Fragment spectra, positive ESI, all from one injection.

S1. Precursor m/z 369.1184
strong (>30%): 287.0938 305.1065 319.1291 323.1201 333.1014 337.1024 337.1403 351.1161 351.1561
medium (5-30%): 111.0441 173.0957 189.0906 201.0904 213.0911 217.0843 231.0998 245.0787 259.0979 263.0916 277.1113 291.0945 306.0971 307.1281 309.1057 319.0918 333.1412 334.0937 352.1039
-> Ion formula probably C17H21O9+. This scan alone may not settle the call. RT = 2.7 min

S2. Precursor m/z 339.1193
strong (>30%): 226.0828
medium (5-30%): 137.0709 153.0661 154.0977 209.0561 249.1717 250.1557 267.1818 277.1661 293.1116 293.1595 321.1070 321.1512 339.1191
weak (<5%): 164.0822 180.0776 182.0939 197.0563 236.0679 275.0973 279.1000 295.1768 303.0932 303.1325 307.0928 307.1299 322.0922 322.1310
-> Small ions: 154.0977 C7H12N3O+, 153.0661 C7H9N2O2+, 137.0709 C7H9N2O+. Formula candidates: C13H21ClN4NaO3+ (58% of fragment height). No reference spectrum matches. RT = 2.5 min

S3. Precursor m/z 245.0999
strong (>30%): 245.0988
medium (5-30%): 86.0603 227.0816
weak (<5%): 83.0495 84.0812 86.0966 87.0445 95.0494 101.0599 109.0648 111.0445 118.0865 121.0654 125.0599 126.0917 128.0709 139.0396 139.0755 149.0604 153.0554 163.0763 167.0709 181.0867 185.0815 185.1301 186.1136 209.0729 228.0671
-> Ion formula C9H18NaO6+; adduct and structure open. This ion alone may not settle the call. RT = 2.8 min

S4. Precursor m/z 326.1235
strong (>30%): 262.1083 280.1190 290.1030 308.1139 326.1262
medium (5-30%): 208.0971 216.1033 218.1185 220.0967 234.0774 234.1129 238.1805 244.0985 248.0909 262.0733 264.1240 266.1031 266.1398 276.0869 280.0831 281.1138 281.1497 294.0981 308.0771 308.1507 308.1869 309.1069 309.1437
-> Precursor loses H2O to 308.1139, 2 H2O to 290.1030, CH2O2 to 280.1190, CH2O2 + H2O to 262.1083. C15H20NO7+; most likely C15H19NO7 as [M+H]+. No structure assigned. (p = 0.89). RT = 2.8 min

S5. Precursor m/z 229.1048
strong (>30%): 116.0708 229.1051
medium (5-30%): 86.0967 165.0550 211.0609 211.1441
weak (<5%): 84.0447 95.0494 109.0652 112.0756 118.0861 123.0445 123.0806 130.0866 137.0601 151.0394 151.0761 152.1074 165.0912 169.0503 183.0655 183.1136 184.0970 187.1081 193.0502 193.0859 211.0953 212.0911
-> Small ions: 86.0967 C5H12N+. Possible markers: 86.0967 (leucine or isoleucine immonium). No formula scored well. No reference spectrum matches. RT = 2.6 min

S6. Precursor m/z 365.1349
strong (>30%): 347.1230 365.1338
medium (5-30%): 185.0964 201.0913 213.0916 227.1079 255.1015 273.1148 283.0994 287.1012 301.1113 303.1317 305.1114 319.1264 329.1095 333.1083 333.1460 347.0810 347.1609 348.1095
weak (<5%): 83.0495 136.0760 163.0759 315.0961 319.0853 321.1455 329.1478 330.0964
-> Precursor loses NH3 to 348.1095, CH4O to 333.1083, CO2 to 321.1455. Assigned ions: 333.1083 C16H17N2O6+, 255.1015 C16H15O3+, 227.1079 C15H15O2+, 213.0916 C14H13O2+, 201.0913 C13H13O2+, 185.0964 C13H13O+. Ion formula probably C17H21N2O7+. RT = 2.8 min

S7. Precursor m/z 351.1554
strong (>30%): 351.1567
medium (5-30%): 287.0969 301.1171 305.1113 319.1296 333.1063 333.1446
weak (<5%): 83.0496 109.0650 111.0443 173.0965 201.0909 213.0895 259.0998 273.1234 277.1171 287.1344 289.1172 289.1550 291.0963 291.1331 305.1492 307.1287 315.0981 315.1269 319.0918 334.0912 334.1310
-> Precursor loses H2O to 333.1446, CH4O to 319.1296, CH2O2 to 305.1492. Ion formula probably C17H23N2O6+. RT = 2.6 min

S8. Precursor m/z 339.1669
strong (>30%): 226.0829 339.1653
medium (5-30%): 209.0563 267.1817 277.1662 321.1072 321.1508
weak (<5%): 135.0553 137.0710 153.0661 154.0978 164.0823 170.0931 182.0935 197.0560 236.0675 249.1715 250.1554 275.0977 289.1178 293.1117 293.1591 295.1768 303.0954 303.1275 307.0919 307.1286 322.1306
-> Ion formula probably C15H23N4O5+. (p = 0.81). RT = 2.5 min

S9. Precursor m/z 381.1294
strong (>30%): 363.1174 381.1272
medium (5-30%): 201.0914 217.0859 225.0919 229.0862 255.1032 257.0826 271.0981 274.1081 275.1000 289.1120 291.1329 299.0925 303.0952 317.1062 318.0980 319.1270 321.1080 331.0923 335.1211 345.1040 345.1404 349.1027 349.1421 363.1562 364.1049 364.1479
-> Precursor loses CH4O to 349.1027, C2H4O2 to 321.1080. No formula scored well. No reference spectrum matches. RT = 2.5 min

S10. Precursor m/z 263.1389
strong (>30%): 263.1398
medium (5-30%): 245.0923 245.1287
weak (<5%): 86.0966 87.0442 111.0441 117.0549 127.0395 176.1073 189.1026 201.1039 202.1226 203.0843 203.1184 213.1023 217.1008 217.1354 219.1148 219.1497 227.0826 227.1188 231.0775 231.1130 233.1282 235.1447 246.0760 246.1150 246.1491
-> Precursor loses H2O to 245.1287, CH4O to 231.1130, 2 H2O to 227.1188. Main product ions: 245.1287 C14H17N2O2+, 231.1130 C13H15N2O2+, 227.1188 C14H15N2O+. Ion formula C14H19N2O3+; adduct and structure open. Possibly formed in the source. RT = 2.7 min

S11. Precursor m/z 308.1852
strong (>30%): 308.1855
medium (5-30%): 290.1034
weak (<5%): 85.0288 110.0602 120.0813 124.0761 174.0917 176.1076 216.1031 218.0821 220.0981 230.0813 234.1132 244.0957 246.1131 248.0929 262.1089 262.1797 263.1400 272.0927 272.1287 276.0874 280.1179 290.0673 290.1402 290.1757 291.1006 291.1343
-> Precursor loses H2O to 290.1757, CH2O2 to 262.1797. Small ions: 124.0761 C7H10NO+, 120.0813 C8H10N+, 110.0602 C6H8NO+, 85.0288 C4H5O2+. No formula scored well. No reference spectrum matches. RT = 2.8 min

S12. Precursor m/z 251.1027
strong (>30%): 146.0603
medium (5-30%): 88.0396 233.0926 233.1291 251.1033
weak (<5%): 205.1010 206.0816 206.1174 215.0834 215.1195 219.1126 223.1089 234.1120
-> Fragment formulas: 233.0926 C12H13N2O3+, 146.0603 C9H8NO+, 88.0396 C3H6NO2+. C12H15N2O4+; most likely C12H14N2O4 as [M+H]+. No structure assigned. (p = 0.78). RT = 2.6 min.
Structure candidates for C12H14N2O4 [M+H]+, most likely first: COC(=O)C(N)CC1(O)C(=O)Nc2ccccc21 (in silico) 0.10; something else 0.90

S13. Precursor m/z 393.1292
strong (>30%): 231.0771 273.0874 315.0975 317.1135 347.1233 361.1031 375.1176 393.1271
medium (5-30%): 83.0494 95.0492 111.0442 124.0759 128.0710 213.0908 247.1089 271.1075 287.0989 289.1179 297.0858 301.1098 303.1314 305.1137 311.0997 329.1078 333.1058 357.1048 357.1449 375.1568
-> Precursor loses CH4O to 361.1031, CH2O2 to 347.1233, C6H10O5 to 231.0771. Small ions: 128.0710 C6H10NO2+, 124.0759 C7H10NO+, 111.0442 C6H7O2+, 95.0492 C6H7O+, 83.0494 C5H7O+. No formula scored well. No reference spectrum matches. RT = 2.7 min

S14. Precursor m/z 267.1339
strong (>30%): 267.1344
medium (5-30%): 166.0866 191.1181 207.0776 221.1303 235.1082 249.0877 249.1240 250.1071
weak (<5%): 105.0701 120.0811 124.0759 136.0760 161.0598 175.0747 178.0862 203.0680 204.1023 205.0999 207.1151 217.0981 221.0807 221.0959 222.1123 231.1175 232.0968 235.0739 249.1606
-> Precursor loses NH3 to 250.1071, H2O to 249.1240, CH4O to 235.1082, CH3NO to 222.1123. Main product ions: 249.1240 C13H17N2O3+, 235.1082 C12H15N2O3+. C13H19N2O4+; most likely C13H18N2O4 as [M+H]+. No structure assigned. (p = 0.88). RT = 2.7 min

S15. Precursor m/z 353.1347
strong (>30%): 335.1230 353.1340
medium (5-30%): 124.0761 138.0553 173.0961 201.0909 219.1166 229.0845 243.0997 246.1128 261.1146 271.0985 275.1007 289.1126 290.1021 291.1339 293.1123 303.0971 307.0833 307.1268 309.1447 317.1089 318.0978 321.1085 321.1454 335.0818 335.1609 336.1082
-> Precursor loses NH3 to 336.1082, CH4O to 321.1085, H2O + NH3 to 318.0978, CO2 to 309.1447. Ion formula probably C16H21N2O7+. (p = 0.53). RT = 2.7 min

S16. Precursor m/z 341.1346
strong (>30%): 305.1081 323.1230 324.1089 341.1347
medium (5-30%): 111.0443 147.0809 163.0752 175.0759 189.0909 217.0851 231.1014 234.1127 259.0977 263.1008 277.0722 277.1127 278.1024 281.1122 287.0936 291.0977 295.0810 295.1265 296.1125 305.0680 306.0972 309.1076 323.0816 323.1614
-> Precursor loses NH3 to 324.1089, CH4O to 309.1076, H2O + NH3 to 306.0972, CH3NO to 296.1125. Ion formula C15H21N2O7+; adduct and structure open. (p = 0.99). RT = 2.5 min

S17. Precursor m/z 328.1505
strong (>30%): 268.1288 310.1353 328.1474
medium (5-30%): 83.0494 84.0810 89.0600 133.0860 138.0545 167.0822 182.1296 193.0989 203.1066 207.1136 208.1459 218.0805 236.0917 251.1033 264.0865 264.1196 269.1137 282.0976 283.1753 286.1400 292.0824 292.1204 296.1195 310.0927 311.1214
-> Precursor loses C2H2O to 286.1400, C2H4O2 to 268.1288. Small ions: 167.0822 C8H11N2O2+, 133.0860 C6H13O3+, 89.0600 C4H9O2+, 84.0810 C5H10N+, 83.0494 C5H7O+. Possible markers: 133.0860 (polyethylene glycol unit), 89.0600 (polyethylene glycol unit), 84.0810 (lysine or pipecolate immonium). No formula scored well. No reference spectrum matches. RT = 2.6 min

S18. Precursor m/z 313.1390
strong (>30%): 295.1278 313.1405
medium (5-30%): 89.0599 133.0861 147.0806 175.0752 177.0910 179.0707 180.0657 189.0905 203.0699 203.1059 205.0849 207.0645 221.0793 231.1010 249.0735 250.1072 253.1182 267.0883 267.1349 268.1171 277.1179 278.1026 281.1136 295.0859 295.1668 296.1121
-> Precursor loses NH3 to 296.1121, H2O to 295.1278, CH4O to 281.1136, H2O + NH3 to 278.1026. Peaks explained: 281.1136 C13H17N2O5+, 180.0657 C9H10NO3+, 89.0599 C4H9O2+. Ion formula C14H21N2O6+; adduct and structure open. (p = 0.99). RT = 2.7 min

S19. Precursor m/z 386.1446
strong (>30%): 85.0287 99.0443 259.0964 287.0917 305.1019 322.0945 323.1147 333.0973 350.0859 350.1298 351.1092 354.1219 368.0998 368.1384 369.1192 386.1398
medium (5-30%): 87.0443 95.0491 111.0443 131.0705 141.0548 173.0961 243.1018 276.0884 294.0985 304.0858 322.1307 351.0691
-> Precursor loses NH3 to 369.1192. Small ions: 141.0548 C7H9O3+, 131.0705 C6H11O3+, 111.0443 C6H7O2+, 99.0443 C5H7O2+, 95.0491 C6H7O+, 87.0443 C4H7O2+, 85.0287 C4H5O2+. No formula scored well. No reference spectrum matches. RT = 2.7 min

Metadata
Source given for the study: environmental samples
Acquired on: Q-Exactive
Preparation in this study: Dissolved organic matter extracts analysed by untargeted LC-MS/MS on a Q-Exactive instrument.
Method: Q-Exactive LC-MS/MS
Material: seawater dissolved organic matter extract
Title: DOM Scripps Pier - 02162016
Keywords: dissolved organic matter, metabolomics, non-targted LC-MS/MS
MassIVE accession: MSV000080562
